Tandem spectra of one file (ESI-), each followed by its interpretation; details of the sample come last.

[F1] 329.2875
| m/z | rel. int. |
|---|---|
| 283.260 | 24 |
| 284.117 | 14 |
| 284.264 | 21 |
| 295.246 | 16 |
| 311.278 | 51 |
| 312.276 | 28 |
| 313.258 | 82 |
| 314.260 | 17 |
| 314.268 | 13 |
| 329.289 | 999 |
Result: Best ion formula, uncertain: C20H41OS-. This scan alone may not settle the call. RT 10.4 min.
Assigned peaks: 329.289 C20H41OS- precursor; 313.258 C19H37OS- (CH4 lost); 311.278 C20H39S- (H2O lost); 295.246 C19H35S- (CH6O lost)

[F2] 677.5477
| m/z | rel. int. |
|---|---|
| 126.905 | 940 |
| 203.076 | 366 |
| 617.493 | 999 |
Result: Likely inorganic or metal-containing ion. RT 10.4 min.

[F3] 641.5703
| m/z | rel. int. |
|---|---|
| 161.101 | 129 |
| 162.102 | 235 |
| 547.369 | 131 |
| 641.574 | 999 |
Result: Best ion formula, uncertain: C39H77O6-. This scan alone may not settle the call. RT 10.4 min.

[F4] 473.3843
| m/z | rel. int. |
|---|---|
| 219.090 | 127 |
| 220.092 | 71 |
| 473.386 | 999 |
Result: Best ion formula, uncertain: C27H53O6-. This scan alone may not settle the call. RT 10.4 min.

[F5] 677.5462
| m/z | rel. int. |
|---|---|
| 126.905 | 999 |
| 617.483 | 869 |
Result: Likely inorganic or metal-containing ion. This scan alone may not settle the call. RT 10.5 min.

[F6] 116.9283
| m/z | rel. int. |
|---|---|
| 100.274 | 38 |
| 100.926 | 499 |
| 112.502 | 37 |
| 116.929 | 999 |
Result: Likely inorganic or metal-containing ion. This scan alone may not settle the call. RT 10.5 min.

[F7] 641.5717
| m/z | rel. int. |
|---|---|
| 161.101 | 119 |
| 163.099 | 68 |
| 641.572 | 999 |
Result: Best ion formula, uncertain: C39H77O6-. This scan alone may not settle the call. RT 10.5 min.

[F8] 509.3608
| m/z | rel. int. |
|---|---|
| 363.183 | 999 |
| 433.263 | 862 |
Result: Best ion formula, uncertain: C27H54ClO6-. Another ion of the same compound would help confirm this. Some main peaks are unassigned, so the spectrum may be mixed. RT 10.5 min.

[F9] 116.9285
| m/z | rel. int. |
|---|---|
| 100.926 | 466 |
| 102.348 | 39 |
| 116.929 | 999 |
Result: Likely inorganic or metal-containing ion. This scan alone may not settle the call. RT 10.5 min.

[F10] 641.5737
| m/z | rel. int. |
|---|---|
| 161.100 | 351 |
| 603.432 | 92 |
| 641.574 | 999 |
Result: Best ion formula, uncertain: C39H77O6-. This scan alone may not settle the call. RT 10.5 min.

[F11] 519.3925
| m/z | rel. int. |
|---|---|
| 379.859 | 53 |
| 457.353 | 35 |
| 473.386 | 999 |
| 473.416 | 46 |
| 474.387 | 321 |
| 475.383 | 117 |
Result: Ion formula C28H55O8-; adduct and structure open. This scan alone may not settle the call. RT 10.5 min.
Assigned peaks: 473.386 C27H53O6- (CH2O2 lost)

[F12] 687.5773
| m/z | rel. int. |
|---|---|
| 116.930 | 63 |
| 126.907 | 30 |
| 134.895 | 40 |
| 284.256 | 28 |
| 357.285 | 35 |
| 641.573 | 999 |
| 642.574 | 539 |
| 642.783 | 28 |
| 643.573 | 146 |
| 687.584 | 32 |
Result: Likely inorganic or metal-containing ion. RT 10.6 min.

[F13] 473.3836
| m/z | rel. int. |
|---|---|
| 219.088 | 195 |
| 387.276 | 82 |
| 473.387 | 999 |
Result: Ion formula C27H53O6-; adduct and structure open. This scan alone may not settle the call. RT 10.6 min.
Assigned peaks: 473.387 C27H53O6- precursor; 387.276 C21H39O6- (C6H14 lost); 219.088 C9H15O6-

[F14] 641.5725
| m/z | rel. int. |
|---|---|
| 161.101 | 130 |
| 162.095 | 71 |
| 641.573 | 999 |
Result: Best ion formula, uncertain: C39H77O6-. This scan alone may not settle the call. RT 10.6 min.

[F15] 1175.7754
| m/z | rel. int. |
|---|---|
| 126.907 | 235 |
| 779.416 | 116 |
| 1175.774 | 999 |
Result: Best ion formula, uncertain: C66H112O15P-. This scan alone may not settle the call. RT 10.7 min.

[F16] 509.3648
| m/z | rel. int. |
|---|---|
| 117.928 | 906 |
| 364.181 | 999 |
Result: Best ion formula, uncertain: C33H49O4-. This scan alone may not settle the call. Some main peaks are unassigned, so the spectrum may be mixed. RT 10.7 min.

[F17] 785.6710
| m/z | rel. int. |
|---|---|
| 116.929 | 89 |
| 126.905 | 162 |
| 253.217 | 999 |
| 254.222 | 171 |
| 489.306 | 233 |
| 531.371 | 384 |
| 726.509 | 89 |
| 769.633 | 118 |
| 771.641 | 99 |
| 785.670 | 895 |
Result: Best ion formula, uncertain: C50H89O6-. This scan alone may not settle the call. RT 10.7 min.
Assigned peaks: 785.670 C50H89O6- precursor; 769.633 C49H85O6- (CH4 lost); 531.371 C32H51O6-; 253.217 C16H29O2-

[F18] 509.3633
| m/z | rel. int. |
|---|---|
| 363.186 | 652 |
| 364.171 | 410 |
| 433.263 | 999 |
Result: Best ion formula, uncertain: C27H54ClO6-. Another ion of the same compound would help confirm this. Some main peaks are unassigned, so the spectrum may be mixed. RT 10.7 min.

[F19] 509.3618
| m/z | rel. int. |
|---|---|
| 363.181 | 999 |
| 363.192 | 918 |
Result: Ion formula C27H54ClO6-; adduct and structure open. Another ion of the same compound would help confirm this. Some main peaks are unassigned, so the spectrum may be mixed. RT 10.8 min.

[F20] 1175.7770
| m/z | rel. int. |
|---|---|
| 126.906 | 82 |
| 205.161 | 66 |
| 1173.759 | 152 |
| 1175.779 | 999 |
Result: Ion formula C73H107O12-; adduct and structure open. This scan alone may not settle the call. RT 10.8 min.

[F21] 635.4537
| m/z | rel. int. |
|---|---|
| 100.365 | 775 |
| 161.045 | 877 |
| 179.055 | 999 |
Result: Ion formula C37H63O8-; adduct and structure open. This scan alone may not settle the call. RT 10.8 min.

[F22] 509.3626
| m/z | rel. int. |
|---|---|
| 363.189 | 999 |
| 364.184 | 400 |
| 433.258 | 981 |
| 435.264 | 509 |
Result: Ion formula C27H54ClO6-; adduct and structure open. Another ion of the same compound would help confirm this. Some main peaks are unassigned, so the spectrum may be mixed. RT 10.8 min.

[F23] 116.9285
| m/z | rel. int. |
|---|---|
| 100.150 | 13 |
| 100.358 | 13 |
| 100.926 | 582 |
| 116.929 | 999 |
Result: Likely inorganic or metal-containing ion. This scan alone may not settle the call. RT 10.8 min.

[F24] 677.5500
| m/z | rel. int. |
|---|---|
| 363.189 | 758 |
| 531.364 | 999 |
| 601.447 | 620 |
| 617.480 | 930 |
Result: Likely inorganic or metal-containing ion. This scan alone may not settle the call. RT 10.8 min.

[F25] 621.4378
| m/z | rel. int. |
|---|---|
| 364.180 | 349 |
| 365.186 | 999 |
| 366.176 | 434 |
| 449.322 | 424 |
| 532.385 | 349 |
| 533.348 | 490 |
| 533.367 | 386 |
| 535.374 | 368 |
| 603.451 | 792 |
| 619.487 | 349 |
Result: Best ion formula, uncertain: C36H61O8-. This scan alone may not settle the call. Some main peaks are unassigned, so the spectrum may be mixed. RT 10.8 min.

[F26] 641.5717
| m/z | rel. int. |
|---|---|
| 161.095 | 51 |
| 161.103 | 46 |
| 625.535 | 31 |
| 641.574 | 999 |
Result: Best ion formula, uncertain: C39H77O6-. This scan alone may not settle the call. RT 10.8 min.

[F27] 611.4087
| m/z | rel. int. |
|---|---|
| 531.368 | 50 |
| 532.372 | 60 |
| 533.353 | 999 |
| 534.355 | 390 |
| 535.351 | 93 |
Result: Best ion formula, uncertain: C35H60ClO6-. Another ion of the same compound would help confirm this. Some main peaks are unassigned, so the spectrum may be mixed. RT 10.8 min.

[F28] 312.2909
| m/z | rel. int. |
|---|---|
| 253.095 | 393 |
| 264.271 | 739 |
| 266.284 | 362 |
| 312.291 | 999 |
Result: Best ion formula, uncertain: C19H38NO2-. RT 10.9 min.

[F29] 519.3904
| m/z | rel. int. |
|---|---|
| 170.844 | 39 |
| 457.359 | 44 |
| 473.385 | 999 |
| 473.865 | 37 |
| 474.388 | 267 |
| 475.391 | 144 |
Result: Best ion formula, uncertain: C28H55O8-. This scan alone may not settle the call. RT 11.0 min.
Assigned peaks: 473.385 C27H53O6- (CH2O2 lost)

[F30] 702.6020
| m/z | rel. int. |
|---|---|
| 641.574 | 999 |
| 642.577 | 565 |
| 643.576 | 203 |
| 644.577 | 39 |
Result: Best ion formula, uncertain: C42H81NNaO5-. Another ion of the same compound would help confirm this. RT 11.0 min.

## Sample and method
Species: Asparagopsis taxiformis
MS platform: Bruker timsTOF
Material: gametophyte thalli
Time: Summer
Sampling year: 2022
Sample: month: 6; sample source: sample
Dataset: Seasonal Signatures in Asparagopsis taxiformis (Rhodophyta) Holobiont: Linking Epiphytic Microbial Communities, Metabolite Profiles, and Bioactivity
